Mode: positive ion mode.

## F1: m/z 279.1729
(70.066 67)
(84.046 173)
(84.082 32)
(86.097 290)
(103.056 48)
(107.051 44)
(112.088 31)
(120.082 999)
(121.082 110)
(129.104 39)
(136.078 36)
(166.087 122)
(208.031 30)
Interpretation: Fragments with one fitting formula: 120.082 C8H10N+, 70.066 C4H8N+. Possible markers: 120.082 (phenylalanine immonium). tR 3.3 min.

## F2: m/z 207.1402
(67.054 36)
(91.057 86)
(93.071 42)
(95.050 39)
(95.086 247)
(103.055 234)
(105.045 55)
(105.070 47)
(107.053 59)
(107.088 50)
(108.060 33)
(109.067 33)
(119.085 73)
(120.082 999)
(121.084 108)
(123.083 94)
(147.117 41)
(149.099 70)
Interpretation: Fragments with one fitting formula: 103.055 C8H7+. tR 3.4 min.

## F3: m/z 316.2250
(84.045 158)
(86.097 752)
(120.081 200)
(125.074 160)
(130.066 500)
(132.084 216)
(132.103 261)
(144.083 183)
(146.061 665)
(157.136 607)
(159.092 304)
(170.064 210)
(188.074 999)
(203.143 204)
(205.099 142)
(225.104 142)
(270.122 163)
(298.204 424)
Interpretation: Best ion formula, uncertain: C15H30N3O4+. This scan alone may not settle the call. Some main peaks are unassigned, so the spectrum may be mixed. tR 3.5 min.

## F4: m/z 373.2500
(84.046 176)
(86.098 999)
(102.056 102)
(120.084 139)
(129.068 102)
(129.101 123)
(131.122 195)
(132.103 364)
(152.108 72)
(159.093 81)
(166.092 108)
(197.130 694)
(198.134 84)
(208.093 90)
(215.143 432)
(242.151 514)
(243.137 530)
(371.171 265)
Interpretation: Fragments with one fitting formula: 102.056 C4H8NO2+. tR 3.5 min.

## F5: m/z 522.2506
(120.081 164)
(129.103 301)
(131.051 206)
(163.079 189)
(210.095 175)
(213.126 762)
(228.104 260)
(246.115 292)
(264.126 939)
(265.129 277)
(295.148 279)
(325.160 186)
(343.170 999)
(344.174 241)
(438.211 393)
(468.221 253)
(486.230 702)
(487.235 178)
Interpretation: Precursor loses 2 H2O to 486.230, 3 H2O to 468.221. Fragments with one fitting formula: 129.103 C6H13N2O+, 120.081 C8H10N+. Possible markers: 120.081 (phenylalanine immonium). tR 3.5 min.

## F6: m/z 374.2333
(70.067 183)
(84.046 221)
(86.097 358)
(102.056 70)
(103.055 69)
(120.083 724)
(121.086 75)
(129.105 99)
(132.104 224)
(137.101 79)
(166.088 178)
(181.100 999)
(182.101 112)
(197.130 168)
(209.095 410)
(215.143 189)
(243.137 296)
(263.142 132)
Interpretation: Best ion formula, uncertain: C22H32NO4+. Some main peaks are unassigned, so the spectrum may be mixed. tR 3.7 min.

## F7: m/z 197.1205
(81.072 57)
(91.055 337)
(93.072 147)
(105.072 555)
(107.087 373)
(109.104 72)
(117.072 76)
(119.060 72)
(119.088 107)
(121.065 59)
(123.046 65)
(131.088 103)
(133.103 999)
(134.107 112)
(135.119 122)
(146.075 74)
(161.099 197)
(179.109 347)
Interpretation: Precursor loses H2O to 179.109, 2 H2O to 161.099. tR 3.7 min.

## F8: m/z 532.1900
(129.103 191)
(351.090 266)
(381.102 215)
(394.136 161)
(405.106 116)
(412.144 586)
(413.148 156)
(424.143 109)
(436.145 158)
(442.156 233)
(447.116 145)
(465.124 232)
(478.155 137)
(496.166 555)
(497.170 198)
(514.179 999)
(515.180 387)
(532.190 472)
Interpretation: Precursor loses H2O to 514.179. tR 3.7 min.

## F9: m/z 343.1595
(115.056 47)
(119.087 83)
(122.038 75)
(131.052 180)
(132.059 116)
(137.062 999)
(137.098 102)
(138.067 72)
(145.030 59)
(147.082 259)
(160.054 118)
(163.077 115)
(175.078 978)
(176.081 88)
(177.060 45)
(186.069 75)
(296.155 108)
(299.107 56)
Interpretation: Ranked ion formulas (unconfirmed): C18H23N4OS+ (75% of fragment height). tR 3.7 min.

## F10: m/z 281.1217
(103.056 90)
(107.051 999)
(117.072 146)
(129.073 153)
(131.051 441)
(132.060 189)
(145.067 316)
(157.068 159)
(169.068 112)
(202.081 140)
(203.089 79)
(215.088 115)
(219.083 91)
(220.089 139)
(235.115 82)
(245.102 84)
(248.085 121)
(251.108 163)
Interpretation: No confident match or formula. tR 4.0 min.

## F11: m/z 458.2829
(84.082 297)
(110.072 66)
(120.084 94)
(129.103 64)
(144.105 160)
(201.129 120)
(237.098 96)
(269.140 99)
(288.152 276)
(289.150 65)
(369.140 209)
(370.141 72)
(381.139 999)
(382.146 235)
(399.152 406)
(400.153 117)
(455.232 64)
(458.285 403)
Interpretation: Fragments with one fitting formula: 129.103 C6H13N2O+. tR 4.0 min.

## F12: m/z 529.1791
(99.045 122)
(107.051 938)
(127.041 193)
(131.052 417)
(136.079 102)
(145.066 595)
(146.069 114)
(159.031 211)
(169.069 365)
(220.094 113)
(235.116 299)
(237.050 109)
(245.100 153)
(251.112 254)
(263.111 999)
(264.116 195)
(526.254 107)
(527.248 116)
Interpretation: No confident match or formula. tR 4.3 min.

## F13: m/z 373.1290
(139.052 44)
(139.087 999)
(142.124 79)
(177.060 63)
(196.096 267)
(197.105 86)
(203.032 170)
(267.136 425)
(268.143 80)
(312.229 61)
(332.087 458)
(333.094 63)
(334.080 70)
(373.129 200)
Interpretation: Best ion formula, uncertain: C20H21O7+. This scan alone may not settle the call. Some main peaks are unassigned, so the spectrum may be mixed. tR 4.4 min.

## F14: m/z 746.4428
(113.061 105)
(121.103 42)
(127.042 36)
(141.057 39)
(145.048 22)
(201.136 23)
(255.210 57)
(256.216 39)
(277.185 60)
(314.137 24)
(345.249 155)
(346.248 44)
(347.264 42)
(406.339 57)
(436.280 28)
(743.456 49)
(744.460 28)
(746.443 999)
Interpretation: Unknown. tR 4.5 min.

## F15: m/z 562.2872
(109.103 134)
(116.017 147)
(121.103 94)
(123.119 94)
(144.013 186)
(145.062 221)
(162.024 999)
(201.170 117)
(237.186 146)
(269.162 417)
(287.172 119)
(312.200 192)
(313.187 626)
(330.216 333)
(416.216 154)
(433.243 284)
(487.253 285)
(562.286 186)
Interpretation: Precursor loses C2H5NO2 to 487.253, C5H7NO3 to 433.243. tR 4.7 min.

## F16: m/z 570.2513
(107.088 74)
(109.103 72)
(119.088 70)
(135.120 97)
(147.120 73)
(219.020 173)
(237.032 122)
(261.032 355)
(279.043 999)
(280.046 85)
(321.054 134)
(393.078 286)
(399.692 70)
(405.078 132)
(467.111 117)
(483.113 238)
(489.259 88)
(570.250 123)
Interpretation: No annotation. tR 4.8 min.

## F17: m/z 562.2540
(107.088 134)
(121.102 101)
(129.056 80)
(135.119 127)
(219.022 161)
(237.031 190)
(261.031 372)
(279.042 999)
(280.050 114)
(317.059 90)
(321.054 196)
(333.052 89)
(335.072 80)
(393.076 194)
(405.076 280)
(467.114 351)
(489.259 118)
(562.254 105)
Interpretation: Unknown. tR 4.9 min.

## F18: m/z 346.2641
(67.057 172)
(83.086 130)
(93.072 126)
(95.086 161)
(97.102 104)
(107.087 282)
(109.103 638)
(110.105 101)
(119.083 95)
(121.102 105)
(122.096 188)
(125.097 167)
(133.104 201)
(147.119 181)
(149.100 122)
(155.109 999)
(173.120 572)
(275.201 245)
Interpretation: Fragments with one fitting formula: 125.097 C8H13O+, 122.096 C8H12N+, 121.102 C9H13+, 95.086 C7H11+, 83.086 C6H11+. tR 5.0 min.

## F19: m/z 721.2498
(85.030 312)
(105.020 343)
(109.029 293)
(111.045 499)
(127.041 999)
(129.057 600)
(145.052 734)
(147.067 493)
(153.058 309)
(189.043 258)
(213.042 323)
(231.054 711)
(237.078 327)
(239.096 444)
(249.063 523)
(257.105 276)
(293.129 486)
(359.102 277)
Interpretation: Fragments with one fitting formula: 109.029 C6H5O2+. tR 5.0 min.

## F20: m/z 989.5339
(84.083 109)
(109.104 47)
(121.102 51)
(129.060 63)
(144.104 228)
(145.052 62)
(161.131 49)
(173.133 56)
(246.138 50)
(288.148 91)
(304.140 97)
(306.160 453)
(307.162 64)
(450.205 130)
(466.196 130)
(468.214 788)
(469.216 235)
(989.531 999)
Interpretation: Fragments with one fitting formula: 173.133 C13H17+, 121.102 C9H13+. tR 5.1 min.

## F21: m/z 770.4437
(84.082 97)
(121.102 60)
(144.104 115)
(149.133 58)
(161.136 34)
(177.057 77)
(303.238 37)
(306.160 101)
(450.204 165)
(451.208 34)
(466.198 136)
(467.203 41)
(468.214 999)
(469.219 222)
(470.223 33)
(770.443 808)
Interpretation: Fragments with one fitting formula: 149.133 C11H17+, 121.102 C9H13+. tR 5.3 min.

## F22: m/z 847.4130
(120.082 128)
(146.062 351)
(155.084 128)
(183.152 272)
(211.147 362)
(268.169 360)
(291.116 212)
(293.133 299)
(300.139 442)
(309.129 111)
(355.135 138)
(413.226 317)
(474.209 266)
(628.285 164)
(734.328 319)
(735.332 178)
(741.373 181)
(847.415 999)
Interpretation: No confident match or formula. tR 5.3 min.

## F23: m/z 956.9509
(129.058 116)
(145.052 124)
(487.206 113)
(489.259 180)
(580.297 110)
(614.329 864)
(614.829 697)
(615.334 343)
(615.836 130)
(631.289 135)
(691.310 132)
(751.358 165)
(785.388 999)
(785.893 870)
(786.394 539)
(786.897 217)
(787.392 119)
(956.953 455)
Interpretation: Unassigned. tR 5.5 min.

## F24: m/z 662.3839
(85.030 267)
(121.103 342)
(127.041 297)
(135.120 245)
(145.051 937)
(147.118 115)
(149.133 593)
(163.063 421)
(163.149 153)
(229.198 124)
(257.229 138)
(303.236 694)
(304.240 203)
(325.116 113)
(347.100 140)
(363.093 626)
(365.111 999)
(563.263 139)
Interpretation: Fragments with one fitting formula: 149.133 C11H17+. tR 5.5 min.

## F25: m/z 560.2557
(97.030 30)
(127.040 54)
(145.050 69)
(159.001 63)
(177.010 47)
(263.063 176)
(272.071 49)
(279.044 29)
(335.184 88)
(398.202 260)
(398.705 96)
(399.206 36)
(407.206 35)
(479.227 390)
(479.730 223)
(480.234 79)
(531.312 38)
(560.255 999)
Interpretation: Precursor loses C6H10O5 to 398.202. Fragments with one fitting formula: 127.040 C6H7O3+. tR 6.0 min.

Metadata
Source given for the study: food metagenome
MS platform: maXis
Method: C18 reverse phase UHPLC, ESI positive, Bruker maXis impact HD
Extract: ethanol-water (19:1)
Food category: food_source_plant
Setting: solid material, frozen
Material: Vegetables_pickled
Data set: GFOP - Food - Beverage - Data set 1
